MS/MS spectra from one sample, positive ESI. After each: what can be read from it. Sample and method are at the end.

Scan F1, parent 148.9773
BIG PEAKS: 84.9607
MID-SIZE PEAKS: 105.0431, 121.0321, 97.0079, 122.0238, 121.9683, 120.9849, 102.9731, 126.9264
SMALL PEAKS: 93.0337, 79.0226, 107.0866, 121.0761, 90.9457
Likely inorganic or metal-containing ion. This scan alone may not settle the call. (p = 0.67). tR 2.3 min.

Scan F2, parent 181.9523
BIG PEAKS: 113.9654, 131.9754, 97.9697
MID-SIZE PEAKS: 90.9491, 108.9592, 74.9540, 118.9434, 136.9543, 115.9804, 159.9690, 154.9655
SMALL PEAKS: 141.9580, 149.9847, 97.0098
Likely inorganic or metal-containing ion. (p = 0.80). tR 2.3 min.

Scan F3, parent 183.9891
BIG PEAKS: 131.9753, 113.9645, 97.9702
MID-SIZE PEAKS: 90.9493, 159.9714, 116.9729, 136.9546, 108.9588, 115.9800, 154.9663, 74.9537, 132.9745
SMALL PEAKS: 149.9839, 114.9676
Likely inorganic or metal-containing ion. (p = 0.80). tR 2.4 min.

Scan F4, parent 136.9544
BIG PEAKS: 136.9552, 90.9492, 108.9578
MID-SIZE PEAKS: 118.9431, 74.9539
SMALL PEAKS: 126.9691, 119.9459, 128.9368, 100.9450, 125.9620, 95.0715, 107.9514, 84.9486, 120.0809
Likely inorganic or metal-containing ion. (p = 0.80). tR 2.1 min.

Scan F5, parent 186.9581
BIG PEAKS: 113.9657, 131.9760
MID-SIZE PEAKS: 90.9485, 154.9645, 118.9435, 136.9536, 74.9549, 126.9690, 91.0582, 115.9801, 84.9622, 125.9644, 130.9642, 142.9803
Likely inorganic or metal-containing ion. This scan alone may not settle the call. (p = 0.76). tR 2.3 min.

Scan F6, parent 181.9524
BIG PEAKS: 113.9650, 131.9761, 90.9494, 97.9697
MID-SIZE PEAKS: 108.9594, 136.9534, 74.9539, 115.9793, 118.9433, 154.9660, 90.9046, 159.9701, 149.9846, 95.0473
Likely inorganic or metal-containing ion. (p = 0.80). tR 2.3 min.

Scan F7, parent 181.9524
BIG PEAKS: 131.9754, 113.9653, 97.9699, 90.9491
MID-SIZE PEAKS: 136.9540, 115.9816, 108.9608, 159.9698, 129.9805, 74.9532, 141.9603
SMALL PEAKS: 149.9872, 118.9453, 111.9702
Likely inorganic or metal-containing ion. (p = 0.80). tR 2.3 min.

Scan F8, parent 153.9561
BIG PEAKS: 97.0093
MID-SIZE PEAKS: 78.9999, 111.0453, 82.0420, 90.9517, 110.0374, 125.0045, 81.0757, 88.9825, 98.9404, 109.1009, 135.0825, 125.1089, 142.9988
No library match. No formula scored well. tR 2.3 min.

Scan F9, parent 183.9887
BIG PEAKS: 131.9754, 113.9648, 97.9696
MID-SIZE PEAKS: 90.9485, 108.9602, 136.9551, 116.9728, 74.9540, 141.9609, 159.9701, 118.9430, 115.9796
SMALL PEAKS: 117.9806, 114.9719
Likely inorganic or metal-containing ion. (p = 0.80). tR 2.4 min.

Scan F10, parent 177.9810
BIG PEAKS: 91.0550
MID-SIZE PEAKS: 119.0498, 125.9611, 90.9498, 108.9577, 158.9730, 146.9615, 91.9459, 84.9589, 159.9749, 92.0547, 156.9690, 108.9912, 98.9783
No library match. No formula scored well. tR 2.3 min.

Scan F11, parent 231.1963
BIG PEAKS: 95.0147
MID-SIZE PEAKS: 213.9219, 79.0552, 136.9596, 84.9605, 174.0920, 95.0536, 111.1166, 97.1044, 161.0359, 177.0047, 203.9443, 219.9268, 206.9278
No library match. No formula scored well. By mass alone: 111.1166 C8H15+. tR 2.2 min.

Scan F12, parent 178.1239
BIG PEAKS: 91.0548 [C7H7+ (C4H9NO lost)]
MID-SIZE PEAKS: 119.0505 [C8H7O+ (C3H9N lost)], 178.1235 [precursor]
SMALL PEAKS: 92.0584, 84.9606, 90.9465, 125.9626, 174.9846, 121.1026, 131.9740, 159.9446, 84.9959
Composition C11H16NO+; not identified further. This scan alone may not settle the call. (p = 0.93). tR 2.4 min.

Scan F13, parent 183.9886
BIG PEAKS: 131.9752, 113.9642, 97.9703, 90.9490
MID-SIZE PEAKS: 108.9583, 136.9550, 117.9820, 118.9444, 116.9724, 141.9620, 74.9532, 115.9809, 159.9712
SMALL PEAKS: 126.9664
Likely inorganic or metal-containing ion. (p = 0.80). tR 2.4 min.

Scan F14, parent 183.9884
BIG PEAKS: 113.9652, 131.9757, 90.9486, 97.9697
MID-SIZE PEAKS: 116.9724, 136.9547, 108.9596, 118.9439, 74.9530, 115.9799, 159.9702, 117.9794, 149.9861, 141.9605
Likely inorganic or metal-containing ion. (p = 0.80). tR 2.3 min.

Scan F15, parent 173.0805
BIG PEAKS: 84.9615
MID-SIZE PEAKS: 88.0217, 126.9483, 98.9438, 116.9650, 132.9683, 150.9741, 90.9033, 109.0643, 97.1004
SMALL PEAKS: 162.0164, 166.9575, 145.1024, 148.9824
Tentative composition C8H13O4+. This scan alone may not settle the call. Some main peaks are unassigned, so the spectrum may be mixed. tR 2.3 min.

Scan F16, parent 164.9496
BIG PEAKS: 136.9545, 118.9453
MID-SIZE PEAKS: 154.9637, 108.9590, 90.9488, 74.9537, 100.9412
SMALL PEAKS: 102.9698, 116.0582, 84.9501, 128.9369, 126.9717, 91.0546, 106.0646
Likely inorganic or metal-containing ion. (p = 0.80). tR 2.1 min.

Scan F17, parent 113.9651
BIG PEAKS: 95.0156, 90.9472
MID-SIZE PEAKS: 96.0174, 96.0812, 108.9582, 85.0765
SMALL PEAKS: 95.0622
Probably not a sample metabolite as such: iron adduct ion, FeC2H4NO+. This scan alone may not settle the call. (p = 0.95). tR 2.3 min.

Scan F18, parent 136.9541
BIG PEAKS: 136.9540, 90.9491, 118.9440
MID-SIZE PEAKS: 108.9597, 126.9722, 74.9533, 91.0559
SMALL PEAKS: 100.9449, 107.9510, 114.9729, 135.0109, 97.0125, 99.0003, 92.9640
Likely inorganic or metal-containing ion. (p = 0.80). tR 2.1 min.

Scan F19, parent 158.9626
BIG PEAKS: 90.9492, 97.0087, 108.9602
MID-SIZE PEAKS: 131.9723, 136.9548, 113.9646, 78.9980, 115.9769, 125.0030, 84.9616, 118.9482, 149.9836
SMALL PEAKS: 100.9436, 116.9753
Likely inorganic or metal-containing ion. (p = 0.80). tR 2.4 min.

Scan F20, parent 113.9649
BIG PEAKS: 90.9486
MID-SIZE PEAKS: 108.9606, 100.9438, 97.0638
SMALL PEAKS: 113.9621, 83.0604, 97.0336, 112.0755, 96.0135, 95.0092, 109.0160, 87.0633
Probably not a sample metabolite as such: iron adduct ion, FeC2H4NO+. This scan alone may not settle the call. (p = 0.94). tR 2.4 min.

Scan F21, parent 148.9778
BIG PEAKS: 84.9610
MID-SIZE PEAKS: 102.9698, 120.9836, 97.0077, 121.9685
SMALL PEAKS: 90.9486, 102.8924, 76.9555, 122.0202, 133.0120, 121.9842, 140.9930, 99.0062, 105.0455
Likely inorganic or metal-containing ion. This scan alone may not settle the call. (p = 0.65). tR 2.2 min.

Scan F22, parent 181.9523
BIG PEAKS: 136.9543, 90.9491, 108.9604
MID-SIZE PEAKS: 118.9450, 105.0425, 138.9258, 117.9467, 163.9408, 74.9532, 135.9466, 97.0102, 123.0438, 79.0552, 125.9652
Likely inorganic or metal-containing ion. This scan alone may not settle the call. (p = 0.78). tR 2.2 min.

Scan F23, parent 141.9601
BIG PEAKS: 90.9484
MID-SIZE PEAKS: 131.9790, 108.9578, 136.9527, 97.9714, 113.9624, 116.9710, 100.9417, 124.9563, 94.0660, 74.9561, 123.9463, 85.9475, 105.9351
Likely inorganic or metal-containing ion. (p = 0.80). tR 2.3 min.

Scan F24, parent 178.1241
BIG PEAKS: 91.0555 [C7H7+ (C4H9NO lost)]
MID-SIZE PEAKS: 119.0516, 178.1243 [precursor]
SMALL PEAKS: 120.0559, 74.9557, 153.9628, 98.9791, 87.0221, 108.9604, 93.0212, 120.0091, 125.9618, 156.1127, 114.9765
Composition C11H16NO+; not identified further. This scan alone may not settle the call. (p = 0.93). tR 2.4 min.

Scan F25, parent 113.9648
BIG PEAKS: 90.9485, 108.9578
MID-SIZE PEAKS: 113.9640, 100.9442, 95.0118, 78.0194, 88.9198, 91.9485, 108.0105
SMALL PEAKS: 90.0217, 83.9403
Probably not a sample metabolite as such: iron adduct ion, FeC2H4NO+. This scan alone may not settle the call. (p = 0.94). tR 2.4 min.

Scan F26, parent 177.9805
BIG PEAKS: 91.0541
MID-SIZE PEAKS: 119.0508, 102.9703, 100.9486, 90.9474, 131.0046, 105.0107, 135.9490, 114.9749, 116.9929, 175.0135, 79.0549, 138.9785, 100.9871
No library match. No formula scored well. tR 2.3 min.

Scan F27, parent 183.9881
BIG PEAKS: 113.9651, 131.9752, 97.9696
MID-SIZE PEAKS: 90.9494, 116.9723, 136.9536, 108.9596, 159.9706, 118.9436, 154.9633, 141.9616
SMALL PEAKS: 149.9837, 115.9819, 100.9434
Likely inorganic or metal-containing ion. (p = 0.80). tR 2.4 min.

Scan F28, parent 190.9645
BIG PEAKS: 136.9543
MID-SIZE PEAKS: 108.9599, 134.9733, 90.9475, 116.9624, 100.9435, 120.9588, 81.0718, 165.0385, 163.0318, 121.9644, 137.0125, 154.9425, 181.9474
Likely inorganic or metal-containing ion. This scan alone may not settle the call. (p = 0.77). tR 2.2 min.

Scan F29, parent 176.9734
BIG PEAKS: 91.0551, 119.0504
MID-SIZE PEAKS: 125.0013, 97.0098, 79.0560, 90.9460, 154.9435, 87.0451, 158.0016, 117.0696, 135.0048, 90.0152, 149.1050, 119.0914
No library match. No formula scored well. tR 2.4 min.

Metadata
Instrument: maXis
Run type: blank
Data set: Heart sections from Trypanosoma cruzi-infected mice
